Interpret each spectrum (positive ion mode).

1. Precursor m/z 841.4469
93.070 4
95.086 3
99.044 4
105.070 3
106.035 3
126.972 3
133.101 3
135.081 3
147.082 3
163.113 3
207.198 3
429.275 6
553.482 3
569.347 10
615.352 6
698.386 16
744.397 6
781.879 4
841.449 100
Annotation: Small ions: 133.101 C10H13+, 105.070 C8H9+, 99.044 C5H7O2+, 95.086 C7H11+, 93.070 C7H9+. Eluted at 9.6 min.

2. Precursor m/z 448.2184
81.070 23 C6H9+
83.085 15 C6H11+
87.044 23 C4H7O2+
93.070 25 C7H9+
95.086 28 C7H11+
105.070 20 C8H9+
107.086 27 C8H11+
109.101 21 C8H13+
119.086 15 C9H11+
121.101 24 C9H13+
123.080 16 C8H11O+
133.101 17 C10H13+
135.117 35 C10H15+
145.101 18 C11H13+
155.070 100 C8H11O3+
159.117 15 C12H15+
254.285 35
285.242 21 C17H33O3+
387.191 19
405.202 75
413.232 26
431.246 16
Annotation: Tentatively CC1CC(=O)OC(C)CC(=O)OC(C)CC(=O)OC(C)CC(=O)OC(C)CC(=O)O1 or a related isomer (C20H30O10, [M+NH4]+). A better scan would help confirm this. Confidence 0.50. Eluted at 9.8 min.
Possible structures for C20H30O10 [M+NH4]+ (probability): CC1CC(=O)OC(C)CC(=O)OC(C)CC(=O)OC(C)CC(=O)OC(C)CC(=O)O1 (0.37) | not listed (0.63)

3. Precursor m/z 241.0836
81.070 7 C6H9+
93.070 8 C7H9+
97.065 21 C6H9O+
99.044 9 C5H7O2+
107.086 16 C8H11+
113.000 15 C3H6KO2+
121.101 10 C9H13+
123.081 10 C8H11O+
125.096 14 C8H13O+
129.091 100 C7H13O2+
135.081 10 C9H11O+
139.076 9 C8H11O2+
163.076 10
163.112 8
167.071 17
177.091 8
181.086 9
183.102 8 C10H15O3+ (loss of H3KO)
195.101 8
205.123 21
223.098 8
223.133 29
Annotation: Ion formula probably C10H18KO4+. This ion alone may not settle the call. Confidence 0.57. Eluted at 4.7 min.

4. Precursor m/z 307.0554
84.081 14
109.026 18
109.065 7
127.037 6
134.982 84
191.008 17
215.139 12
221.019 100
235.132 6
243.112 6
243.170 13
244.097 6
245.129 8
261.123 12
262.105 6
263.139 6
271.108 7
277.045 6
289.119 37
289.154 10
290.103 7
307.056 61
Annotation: Small ions: 109.065 C7H9O+, 84.081 C5H10N+. Eluted at 2.4 min.

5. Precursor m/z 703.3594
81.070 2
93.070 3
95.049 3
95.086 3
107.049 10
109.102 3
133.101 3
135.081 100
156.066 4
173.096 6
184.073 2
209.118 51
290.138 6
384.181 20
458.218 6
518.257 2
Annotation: Small ions: 135.081 C9H11O+, 107.049 C7H7O+. Tentative formulas, best first: C40H51N2O9+ 0.13. Eluted at 9.7 min.

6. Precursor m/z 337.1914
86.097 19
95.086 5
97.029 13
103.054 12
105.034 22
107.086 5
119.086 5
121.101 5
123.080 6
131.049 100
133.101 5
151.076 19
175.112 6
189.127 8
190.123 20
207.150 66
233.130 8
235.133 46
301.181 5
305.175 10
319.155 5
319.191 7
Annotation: Small ions: 123.080 C8H11O+, 103.054 C8H7+, 97.029 C5H5O2+, 86.097 C5H12N+. Commonly read as 86.097 (leucine or isoleucine immonium), though other structures fit. Eluted at 7.9 min.

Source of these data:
Source given for the study: environmental samples
MS platform: Q Exactive
Study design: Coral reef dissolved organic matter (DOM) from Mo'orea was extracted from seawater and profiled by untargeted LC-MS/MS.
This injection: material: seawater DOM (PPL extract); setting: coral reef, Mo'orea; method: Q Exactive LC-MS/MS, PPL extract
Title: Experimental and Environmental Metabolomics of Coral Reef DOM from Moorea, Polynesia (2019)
